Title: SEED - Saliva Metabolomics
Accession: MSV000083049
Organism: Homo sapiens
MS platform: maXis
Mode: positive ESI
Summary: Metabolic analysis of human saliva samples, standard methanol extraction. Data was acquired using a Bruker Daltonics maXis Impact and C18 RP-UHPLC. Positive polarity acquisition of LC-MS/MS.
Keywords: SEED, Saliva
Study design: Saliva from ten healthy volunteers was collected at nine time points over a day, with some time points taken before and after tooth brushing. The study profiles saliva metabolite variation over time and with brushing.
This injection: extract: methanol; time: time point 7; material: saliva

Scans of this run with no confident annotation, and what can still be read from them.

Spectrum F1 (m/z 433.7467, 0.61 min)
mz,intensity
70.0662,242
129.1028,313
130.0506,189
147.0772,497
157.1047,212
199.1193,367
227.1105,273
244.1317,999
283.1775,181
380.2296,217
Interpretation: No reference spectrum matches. Formula: undetermined. Small ions: 130.0506 C5H8NO3+, 70.0662 C4H8N+. Possible markers: 70.0662 (proline immonium).

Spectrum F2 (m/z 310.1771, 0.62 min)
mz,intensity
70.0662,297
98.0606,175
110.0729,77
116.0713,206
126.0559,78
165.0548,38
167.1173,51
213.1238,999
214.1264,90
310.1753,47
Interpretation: [M+H]+ of C15H23N3O4; a weak lead is Pro-Pro-Pro, O=C(O)C1CCCN1C(=O)C1CCCN1C(=O)C1CCCN1 or something close to it. Likely class: Polypeptides. (p = 0.63).
Ranked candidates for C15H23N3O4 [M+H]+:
  Pro-Pro-Pro, O=C(O)C1CCCN1C(=O)C1CCCN1C(=O)C1CCCN1, p=63%
  something else, p=37%
Peaks:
  m/z 70.0662 C4H8N+
  m/z 98.0606 C5H8NO+
  m/z 116.0713 C5H10NO2+
  m/z 126.0559 C6H8NO2+
  m/z 167.1173 C9H15N2O+
  m/z 213.1238 C10H17N2O3+ loss of C5H7NO
  m/z 310.1753 C15H24N3O4+ precursor

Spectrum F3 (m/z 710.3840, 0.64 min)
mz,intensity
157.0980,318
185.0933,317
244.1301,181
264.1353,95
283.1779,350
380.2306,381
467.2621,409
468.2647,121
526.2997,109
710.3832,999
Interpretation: Ion C31H52N9O10+, likely [M+H]+ of C31H51N9O10; structure open. (p = 0.87).
Ranked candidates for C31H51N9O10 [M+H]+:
  NCCCCC(NC(=O)CNC(=O)C1CCCN1C(=O)C1CCCN1C(=O)C(N)CO)C(=O)N1CCCC1C(=O)NC(CCC(N)=O)C(=O)O (in silico), p=19%
  something else, p=81%
Peaks:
  m/z 157.0980 C7H13N2O2+
  m/z 185.0933 C8H13N2O3+
  m/z 264.1353 C13H18N3O3+
  m/z 710.3832 C31H52N9O10+ precursor

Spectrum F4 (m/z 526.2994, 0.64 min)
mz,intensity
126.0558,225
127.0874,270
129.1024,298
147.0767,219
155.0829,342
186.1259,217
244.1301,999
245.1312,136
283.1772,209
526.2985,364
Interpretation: Ion C23H40N7O7+, likely [M+H]+ of C23H39N7O7; structure open. Likely class: Polypeptides. (p = 0.86).
Ranked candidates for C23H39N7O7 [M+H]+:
  NCCCCC(N)C(=O)NCC(=O)N1CCCC1C(=O)N1CCCC1C(=O)NC(CCC(N)=O)C(=O)O (in silico), p=11%
  NCCCCC(NC(=O)C1CCCN1C(=O)CN)C(=O)N1CCCC1C(=O)NC(CCC(N)=O)C(=O)O (in silico), p=5%
  NCCCCC(NC(=O)CN)C(=O)N1CCCC1C(=O)N1CCCC1C(=O)NC(CCC(N)=O)C(=O)O (in silico), p=3%
  something else, p=81%
Peaks:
  m/z 126.0558 C6H8NO2+
  m/z 127.0874 C6H11N2O+
  m/z 129.1024 C6H13N2O+
  m/z 147.0767 C5H11N2O3+
  m/z 526.2985 C23H40N7O7+ precursor

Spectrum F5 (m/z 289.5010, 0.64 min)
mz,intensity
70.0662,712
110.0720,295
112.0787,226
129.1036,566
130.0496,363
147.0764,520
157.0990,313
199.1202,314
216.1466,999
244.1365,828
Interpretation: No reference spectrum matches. Formula: undetermined. Small ions: 70.0662 C4H8N+. Possible markers: 70.0662 (proline immonium).

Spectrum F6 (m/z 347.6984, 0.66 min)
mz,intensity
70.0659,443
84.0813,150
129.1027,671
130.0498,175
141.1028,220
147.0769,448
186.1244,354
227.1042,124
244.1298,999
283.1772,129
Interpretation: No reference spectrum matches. Formula: undetermined. Small ions: 84.0813 C5H10N+, 70.0659 C4H8N+. Possible markers: 84.0813 (lysine or pipecolate immonium), 70.0659 (proline immonium).

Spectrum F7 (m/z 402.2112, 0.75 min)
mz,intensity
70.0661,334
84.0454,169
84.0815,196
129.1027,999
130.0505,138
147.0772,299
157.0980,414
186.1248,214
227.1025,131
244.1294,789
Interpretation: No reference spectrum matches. Formula: undetermined. Small ions: 130.0505 C5H8NO3+, 84.0815 C5H10N+, 84.0454 C4H6NO+, 70.0661 C4H8N+. Possible markers: 84.0815 (lysine or pipecolate immonium), 84.0454 (glutamate or glutamine fragment), 70.0661 (proline immonium).

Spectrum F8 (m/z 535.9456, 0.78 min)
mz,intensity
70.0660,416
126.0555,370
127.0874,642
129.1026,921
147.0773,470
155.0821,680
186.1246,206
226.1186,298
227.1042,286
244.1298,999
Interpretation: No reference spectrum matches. Formula: undetermined. Small ions: 70.0660 C4H8N+. Possible markers: 70.0660 (proline immonium).

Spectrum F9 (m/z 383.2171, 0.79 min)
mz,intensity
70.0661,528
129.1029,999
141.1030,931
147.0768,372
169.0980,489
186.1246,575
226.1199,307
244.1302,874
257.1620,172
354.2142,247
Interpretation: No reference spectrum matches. Formula candidates: C19H31N2O6+ 0.24. Small ions: 70.0661 C4H8N+. Possible markers: 70.0661 (proline immonium).

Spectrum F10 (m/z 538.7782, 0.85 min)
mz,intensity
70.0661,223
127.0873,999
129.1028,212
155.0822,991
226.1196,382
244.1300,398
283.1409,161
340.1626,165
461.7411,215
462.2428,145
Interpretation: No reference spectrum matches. Formula: undetermined. Small ions: 70.0661 C4H8N+. Possible markers: 70.0661 (proline immonium).

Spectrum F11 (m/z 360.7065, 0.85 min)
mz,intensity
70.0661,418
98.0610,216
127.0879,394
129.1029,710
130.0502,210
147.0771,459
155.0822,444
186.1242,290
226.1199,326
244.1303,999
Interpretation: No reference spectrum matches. Formula: undetermined. Small ions: 130.0502 C5H8NO3+, 127.0879 C6H11N2O+, 70.0661 C4H8N+. Possible markers: 70.0661 (proline immonium).

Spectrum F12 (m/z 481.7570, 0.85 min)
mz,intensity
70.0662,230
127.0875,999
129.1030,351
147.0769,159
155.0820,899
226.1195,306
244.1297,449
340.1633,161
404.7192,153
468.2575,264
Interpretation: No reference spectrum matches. Formula: undetermined. Small ions: 70.0662 C4H8N+. Possible markers: 70.0662 (proline immonium).

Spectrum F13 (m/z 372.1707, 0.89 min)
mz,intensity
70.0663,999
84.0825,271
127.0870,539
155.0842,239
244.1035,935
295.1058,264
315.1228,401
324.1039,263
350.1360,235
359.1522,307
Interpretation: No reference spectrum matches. Formula: undetermined. Small ions: 70.0663 C4H8N+. Possible markers: 70.0663 (proline immonium).

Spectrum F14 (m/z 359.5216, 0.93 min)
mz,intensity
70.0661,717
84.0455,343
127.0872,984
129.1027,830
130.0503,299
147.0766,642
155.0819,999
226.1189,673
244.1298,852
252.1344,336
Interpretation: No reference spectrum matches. Formula: undetermined. Small ions: 130.0503 C5H8NO3+, 84.0455 C4H6NO+, 70.0661 C4H8N+. Possible markers: 84.0455 (glutamate or glutamine fragment), 70.0661 (proline immonium).

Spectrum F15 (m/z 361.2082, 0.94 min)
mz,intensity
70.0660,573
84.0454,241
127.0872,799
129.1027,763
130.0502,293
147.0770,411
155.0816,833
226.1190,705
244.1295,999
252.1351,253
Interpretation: Best ion formula, uncertain: C15H29N4O6+. The call may need more than this one scan. (p = 0.60).
Ranked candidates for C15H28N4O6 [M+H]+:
  Leu-Gln-Thr, CC(C)CC(N)C(=O)NC(CCC(N)=O)C(=O)NC(C(=O)O)C(C)O, p=18%
  Leu-Thr-Gln, CC(C)CC(N)C(=O)NC(C(=O)NC(CCC(N)=O)C(=O)O)C(C)O, p=3%
  Ile-Gln-Thr, CCC(C)C(N)C(=O)NC(CCC(N)=O)C(=O)NC(C(=O)O)C(C)O, p=3%
  something else, p=76%
Peaks:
  m/z 70.0660 C4H8N+
  m/z 84.0454 C4H6NO+
  m/z 127.0872 C6H11N2O+
  m/z 129.1027 C6H13N2O+
  m/z 130.0502 C5H8NO3+
  m/z 147.0770 C5H11N2O3+
  m/z 226.1190 C10H16N3O3+
  m/z 244.1295 C10H18N3O4+
  m/z 252.1351 C12H18N3O3+

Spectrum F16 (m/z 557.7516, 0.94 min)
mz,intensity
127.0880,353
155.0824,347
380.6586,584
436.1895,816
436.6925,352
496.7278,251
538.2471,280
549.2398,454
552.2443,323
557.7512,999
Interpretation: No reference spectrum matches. Formula: undetermined. Small ions: 127.0880 C6H11N2O+.

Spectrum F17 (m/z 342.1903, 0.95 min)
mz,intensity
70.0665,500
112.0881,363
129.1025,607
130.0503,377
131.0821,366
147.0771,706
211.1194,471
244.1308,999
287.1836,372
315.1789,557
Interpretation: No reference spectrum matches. Formula: undetermined. Mass differences fit HCN to 315.1789. Small ions: 130.0503 C5H8NO3+, 70.0665 C4H8N+. Possible markers: 70.0665 (proline immonium).

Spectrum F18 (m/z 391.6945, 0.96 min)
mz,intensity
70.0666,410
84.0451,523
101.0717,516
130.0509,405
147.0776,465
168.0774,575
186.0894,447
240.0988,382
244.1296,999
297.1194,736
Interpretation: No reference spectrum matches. Formula: undetermined. Small ions: 101.0717 C4H9N2O+, 84.0451 C4H6NO+, 70.0666 C4H8N+. Possible markers: 84.0451 (glutamate or glutamine fragment), 70.0666 (proline immonium).

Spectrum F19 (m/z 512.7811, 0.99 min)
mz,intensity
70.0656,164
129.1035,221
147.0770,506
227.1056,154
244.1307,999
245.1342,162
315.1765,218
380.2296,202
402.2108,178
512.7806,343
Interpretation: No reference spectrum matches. Formula: undetermined. Small ions: 129.1035 C6H13N2O+, 70.0656 C4H8N+. Possible markers: 70.0656 (proline immonium).

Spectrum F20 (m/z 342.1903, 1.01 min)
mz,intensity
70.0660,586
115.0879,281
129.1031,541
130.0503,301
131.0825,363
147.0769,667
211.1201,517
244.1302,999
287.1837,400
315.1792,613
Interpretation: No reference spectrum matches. Formula: undetermined. Mass differences fit HCN to 315.1792. Small ions: 130.0503 C5H8NO3+, 115.0879 C5H11N2O+, 70.0660 C4H8N+. Possible markers: 70.0660 (proline immonium).

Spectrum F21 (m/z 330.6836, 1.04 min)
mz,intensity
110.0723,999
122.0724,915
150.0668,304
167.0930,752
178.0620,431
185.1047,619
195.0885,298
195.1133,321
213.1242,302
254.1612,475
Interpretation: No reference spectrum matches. Formula: undetermined.

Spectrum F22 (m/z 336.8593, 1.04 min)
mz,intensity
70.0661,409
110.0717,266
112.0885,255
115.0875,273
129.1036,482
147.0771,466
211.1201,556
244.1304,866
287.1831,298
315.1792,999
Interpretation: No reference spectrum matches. Formula: undetermined. Small ions: 129.1036 C6H13N2O+, 115.0875 C5H11N2O+, 70.0661 C4H8N+. Possible markers: 70.0661 (proline immonium).

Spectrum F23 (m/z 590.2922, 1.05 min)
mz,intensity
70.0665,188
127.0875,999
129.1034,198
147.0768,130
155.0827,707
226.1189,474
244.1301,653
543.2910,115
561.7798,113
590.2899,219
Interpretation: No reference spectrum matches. Formula: undetermined. Small ions: 129.1034 C6H13N2O+, 70.0665 C4H8N+. Possible markers: 70.0665 (proline immonium).

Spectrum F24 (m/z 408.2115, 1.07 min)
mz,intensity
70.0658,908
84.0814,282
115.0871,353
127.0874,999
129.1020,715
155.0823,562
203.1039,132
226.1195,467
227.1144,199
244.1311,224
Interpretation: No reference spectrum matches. Formula candidates: C20H30N3O6+ 0.11. Small ions: 115.0871 C5H11N2O+, 84.0814 C5H10N+, 70.0658 C4H8N+. Possible markers: 84.0814 (lysine or pipecolate immonium), 70.0658 (proline immonium).

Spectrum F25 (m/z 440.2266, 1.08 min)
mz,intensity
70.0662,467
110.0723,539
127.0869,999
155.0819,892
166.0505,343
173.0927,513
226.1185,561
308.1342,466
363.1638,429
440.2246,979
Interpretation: Ion C18H30N7O6+, likely [M+H]+ of C18H29N7O6; structure open. Likely class: Polypeptides. This scan alone may not settle the call. (p = 0.85).
Ranked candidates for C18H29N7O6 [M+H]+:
  N=C(N)NCCCC(NC(=O)C1CCC(=O)N1)C(=O)NCC(=O)N1CCCC1C(=O)O (in silico), p=15%
  something else, p=85%
Peaks:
  m/z 70.0662 C4H8N+
  m/z 110.0723 C5H8N3+
  m/z 127.0869 C6H11N2O+
  m/z 166.0505 C8H8NO3+
  m/z 173.0927 C7H13N2O3+
  m/z 226.1185 C10H16N3O3+
  m/z 440.2246 C18H30N7O6+ precursor

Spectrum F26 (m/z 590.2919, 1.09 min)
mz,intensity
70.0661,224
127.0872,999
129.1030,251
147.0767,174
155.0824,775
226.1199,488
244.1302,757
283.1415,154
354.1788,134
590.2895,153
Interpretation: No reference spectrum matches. Formula: undetermined. Small ions: 70.0661 C4H8N+. Possible markers: 70.0661 (proline immonium).

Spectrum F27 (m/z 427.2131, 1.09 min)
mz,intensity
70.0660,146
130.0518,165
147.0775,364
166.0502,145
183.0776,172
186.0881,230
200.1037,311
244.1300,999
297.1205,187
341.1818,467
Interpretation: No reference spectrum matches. Formula: undetermined. Small ions: 70.0660 C4H8N+.

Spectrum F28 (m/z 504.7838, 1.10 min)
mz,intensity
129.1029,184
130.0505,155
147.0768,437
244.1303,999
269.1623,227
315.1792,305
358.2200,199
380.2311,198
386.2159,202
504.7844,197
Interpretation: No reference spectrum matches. Formula: undetermined. Small ions: 130.0505 C5H8NO3+.

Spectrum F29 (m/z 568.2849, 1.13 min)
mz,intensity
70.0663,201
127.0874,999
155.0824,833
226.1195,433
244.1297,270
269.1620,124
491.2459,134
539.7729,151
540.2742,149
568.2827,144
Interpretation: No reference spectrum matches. Formula: undetermined. Small ions: 70.0663 C4H8N+. Possible markers: 70.0663 (proline immonium).

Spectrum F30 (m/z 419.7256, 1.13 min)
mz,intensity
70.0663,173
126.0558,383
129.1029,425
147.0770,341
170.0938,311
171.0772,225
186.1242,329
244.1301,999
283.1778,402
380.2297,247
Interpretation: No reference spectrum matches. Formula: undetermined. Small ions: 70.0663 C4H8N+. Possible markers: 70.0663 (proline immonium).

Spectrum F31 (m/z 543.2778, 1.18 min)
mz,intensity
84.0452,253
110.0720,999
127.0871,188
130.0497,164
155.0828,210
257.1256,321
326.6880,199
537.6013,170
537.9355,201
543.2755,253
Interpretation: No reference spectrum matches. Formula: undetermined. Small ions: 84.0452 C4H6NO+. Possible markers: 84.0452 (glutamate or glutamine fragment).

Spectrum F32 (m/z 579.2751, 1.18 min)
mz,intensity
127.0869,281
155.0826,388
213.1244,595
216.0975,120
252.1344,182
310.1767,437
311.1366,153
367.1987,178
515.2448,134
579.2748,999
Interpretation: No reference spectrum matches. Formula: undetermined.

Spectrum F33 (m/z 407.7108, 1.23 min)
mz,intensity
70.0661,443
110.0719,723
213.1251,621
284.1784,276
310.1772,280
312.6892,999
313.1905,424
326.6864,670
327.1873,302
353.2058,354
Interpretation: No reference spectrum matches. Formula: undetermined. Small ions: 70.0661 C4H8N+. Possible markers: 70.0661 (proline immonium).

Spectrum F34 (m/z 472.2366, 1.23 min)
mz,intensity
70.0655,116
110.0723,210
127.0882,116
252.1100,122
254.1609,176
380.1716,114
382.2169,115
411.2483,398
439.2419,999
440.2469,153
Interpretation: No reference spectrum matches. Formula: undetermined. Small ions: 127.0882 C6H11N2O+, 70.0655 C4H8N+.
